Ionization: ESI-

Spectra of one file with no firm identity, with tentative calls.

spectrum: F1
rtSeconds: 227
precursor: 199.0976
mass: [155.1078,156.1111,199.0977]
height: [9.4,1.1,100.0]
Likely formula C10H16O4 ([M-H]-, ion C10H15O4-). Confidence 0.99.
Annotated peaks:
- 155.1078 C9H15O2- (loss of CO2)
- 199.0977 C10H15O4- (precursor)
Structure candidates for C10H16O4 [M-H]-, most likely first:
- 2,7-dimethyloct-4-enedioic acid, CC(CC=CCC(C)C(=O)O)C(=O)O (0.11)
- 2,6R-Dimethyl-2E-octen-1,8-dioic acid, CC(=CCCC(C)CC(=O)O)C(=O)O (0.07)
- something else (0.82)

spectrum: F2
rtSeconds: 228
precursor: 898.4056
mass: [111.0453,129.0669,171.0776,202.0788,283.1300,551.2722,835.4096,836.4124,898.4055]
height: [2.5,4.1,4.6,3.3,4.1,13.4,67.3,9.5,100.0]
By mass alone: 171.0776 C7H11N2O3-, 129.0669 C5H9N2O2-.

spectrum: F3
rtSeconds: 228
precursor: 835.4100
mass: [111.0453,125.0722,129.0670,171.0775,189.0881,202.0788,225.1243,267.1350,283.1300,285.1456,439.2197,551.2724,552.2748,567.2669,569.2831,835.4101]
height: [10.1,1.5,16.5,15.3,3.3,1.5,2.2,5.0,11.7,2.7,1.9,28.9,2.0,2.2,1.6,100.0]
By mass alone: 171.0775 C7H11N2O3-, 129.0670 C5H9N2O2-, 125.0722 C6H9N2O-, 111.0453 C6H7O2-.

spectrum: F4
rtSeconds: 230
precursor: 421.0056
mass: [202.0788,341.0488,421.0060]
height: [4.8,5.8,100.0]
Likely formula C18H14O8S2 ([M-H]-, ion C18H13O8S2-). Confidence 0.78.
Annotated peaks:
- 341.0488 C18H13O5S- (loss of SO3)
- 421.0060 C18H13O8S2- (precursor)
Structure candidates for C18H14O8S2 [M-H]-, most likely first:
- 4-[4-(4-sulfophenoxy)phenoxy]benzenesulfonic acid, O=S(=O)(O)c1ccc(Oc2ccc(Oc3ccc(S(=O)(=O)O)cc3)cc2)cc1 (0.10)
- O=S(=O)(O)c1cc(-c2ccc(-c3ccc(O)c(S(=O)(=O)O)c3)cc2)ccc1O (in silico) (0.06)
- 4-[3-(4-sulfophenoxy)phenoxy]benzenesulfonic acid, O=S(=O)(O)c1ccc(Oc2cccc(Oc3ccc(S(=O)(=O)O)cc3)c2)cc1 (0.05)
- something else (0.79)

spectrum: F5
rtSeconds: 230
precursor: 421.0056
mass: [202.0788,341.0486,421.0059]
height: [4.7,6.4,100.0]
Likely formula C18H14O8S2 ([M-H]-, ion C18H13O8S2-). Confidence 0.78.
Annotated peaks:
- 341.0486 C18H13O5S- (loss of SO3)
- 421.0059 C18H13O8S2- (precursor)
Structure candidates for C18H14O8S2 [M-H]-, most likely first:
- 4-[4-(4-sulfophenoxy)phenoxy]benzenesulfonic acid, O=S(=O)(O)c1ccc(Oc2ccc(Oc3ccc(S(=O)(=O)O)cc3)cc2)cc1 (0.10)
- O=S(=O)(O)c1cc(-c2ccc(-c3ccc(O)c(S(=O)(=O)O)c3)cc2)ccc1O (in silico) (0.06)
- 4-[3-(4-sulfophenoxy)phenoxy]benzenesulfonic acid, O=S(=O)(O)c1ccc(Oc2cccc(Oc3ccc(S(=O)(=O)O)cc3)c2)cc1 (0.05)
- something else (0.79)

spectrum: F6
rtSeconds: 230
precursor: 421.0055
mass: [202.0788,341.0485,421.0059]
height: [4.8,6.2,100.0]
Likely formula C18H14O8S2 ([M-H]-, ion C18H13O8S2-). Confidence 0.78.
Annotated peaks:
- 341.0485 C18H13O5S- (loss of SO3)
- 421.0059 C18H13O8S2- (precursor)
Structure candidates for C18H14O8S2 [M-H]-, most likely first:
- 4-[4-(4-sulfophenoxy)phenoxy]benzenesulfonic acid, O=S(=O)(O)c1ccc(Oc2ccc(Oc3ccc(S(=O)(=O)O)cc3)cc2)cc1 (0.10)
- O=S(=O)(O)c1cc(-c2ccc(-c3ccc(O)c(S(=O)(=O)O)c3)cc2)ccc1O (in silico) (0.06)
- 4-[3-(4-sulfophenoxy)phenoxy]benzenesulfonic acid, O=S(=O)(O)c1ccc(Oc2cccc(Oc3ccc(S(=O)(=O)O)cc3)c2)cc1 (0.05)
- something else (0.79)

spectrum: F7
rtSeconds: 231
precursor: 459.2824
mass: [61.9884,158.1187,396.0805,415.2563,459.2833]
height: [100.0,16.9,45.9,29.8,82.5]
Best ion formula, uncertain: C21H39N4O7-. A better scan would help confirm this. Confidence 0.80.
Annotated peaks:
- 158.1187 C8H16NO2-
- 415.2563 C19H35N4O6- (loss of C2H4O)
- 459.2833 C21H39N4O7- (precursor)

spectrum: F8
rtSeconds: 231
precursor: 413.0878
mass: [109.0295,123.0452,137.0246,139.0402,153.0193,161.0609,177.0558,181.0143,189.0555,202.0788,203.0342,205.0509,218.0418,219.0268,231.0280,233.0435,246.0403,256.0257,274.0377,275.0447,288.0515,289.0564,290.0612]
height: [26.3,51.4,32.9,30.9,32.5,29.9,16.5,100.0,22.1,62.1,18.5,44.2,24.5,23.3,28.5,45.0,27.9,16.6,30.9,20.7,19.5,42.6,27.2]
Candidate ion formulas, none certain: C18H17F3N2O4P- (score 0.22, explains 100%). By mass alone: 139.0402 C7H7O3-, 123.0452 C7H7O2-, 109.0295 C6H5O2-.

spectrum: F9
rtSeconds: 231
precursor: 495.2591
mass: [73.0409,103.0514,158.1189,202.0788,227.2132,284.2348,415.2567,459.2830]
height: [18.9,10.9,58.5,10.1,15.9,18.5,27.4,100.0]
Likely formula C21H40N4O7 ([M+Cl]-, ion C21H40ClN4O7-). This ion alone may not settle the call. Confidence 0.76.
Annotated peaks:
- 73.0409 C2H5N2O-
- 103.0514 C3H7N2O2-
- 158.1189 C8H16NO2-
- 227.2132 C13H27N2O-
- 284.2348 C15H30N3O2-
- 415.2567 C19H35N4O6- (loss of C2H5ClO)
- 459.2830 C21H39N4O7- (loss of HCl)

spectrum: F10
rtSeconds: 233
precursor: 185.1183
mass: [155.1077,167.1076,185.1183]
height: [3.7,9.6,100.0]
Likely formula C10H18O3 ([M-H]-, ion C10H17O3-). Confidence 0.96.
Annotated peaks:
- 155.1077 C9H15O2- (loss of CH2O)
- 167.1076 C10H15O2- (loss of H2O)
- 185.1183 C10H17O3- (precursor)

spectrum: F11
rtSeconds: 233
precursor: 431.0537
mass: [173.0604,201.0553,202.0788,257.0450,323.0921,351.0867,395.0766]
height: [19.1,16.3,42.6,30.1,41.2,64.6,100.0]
Likely formula C21H16O8 ([M+Cl]-, ion C21H16ClO8-). Confidence 0.73.
Annotated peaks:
- 173.0604 C11H9O2-
- 201.0553 C12H9O3-
- 257.0450 C14H9O5-
- 323.0921 C19H15O5-
- 351.0867 C20H15O6- (loss of CHClO2)
- 395.0766 C21H15O8- (loss of HCl)

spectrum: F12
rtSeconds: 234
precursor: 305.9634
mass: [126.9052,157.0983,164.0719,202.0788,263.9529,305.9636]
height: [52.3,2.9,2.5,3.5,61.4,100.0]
Likely inorganic or metal-containing ion. Confidence 0.80.

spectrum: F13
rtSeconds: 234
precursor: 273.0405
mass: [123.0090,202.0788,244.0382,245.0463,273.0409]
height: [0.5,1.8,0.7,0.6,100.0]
Likely formula C14H10O6 ([M-H]-, ion C14H9O6-). Confidence 0.87.
Annotated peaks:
- 244.0382 C13H8O5-•
- 245.0463 C13H9O5- (loss of CO)
- 273.0409 C14H9O6- (precursor)
Structure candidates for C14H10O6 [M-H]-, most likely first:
- 6-(6-hydroxy-1,3-benzodioxol-5-yl)-1,3-benzodioxol-5-ol, Oc1cc2c(cc1-c1cc3c(cc1O)OCO3)OCO2 (0.12)
- O=Cc1cc(O)c(O)c(-c2cc(C=O)cc(O)c2O)c1 (in silico) (0.04)
- something else (0.84)

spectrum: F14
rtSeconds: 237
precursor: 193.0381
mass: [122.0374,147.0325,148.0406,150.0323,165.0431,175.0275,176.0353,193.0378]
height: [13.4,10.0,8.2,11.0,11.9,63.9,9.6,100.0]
Candidate ion formulas, none certain: C5H10N2O4P- (score 0.08, explains 100%). Precursor loses H2O to 175.0275, CO to 165.0431, HNCO to 150.0323, CH2O2 to 147.0325.

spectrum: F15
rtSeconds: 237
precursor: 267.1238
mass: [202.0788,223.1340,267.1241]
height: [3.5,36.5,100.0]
Likely formula C14H20O5 ([M-H]-, ion C14H19O5-). Confidence 0.94.
Annotated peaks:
- 223.1340 C13H19O3- (loss of CO2)
- 267.1241 C14H19O5- (precursor)
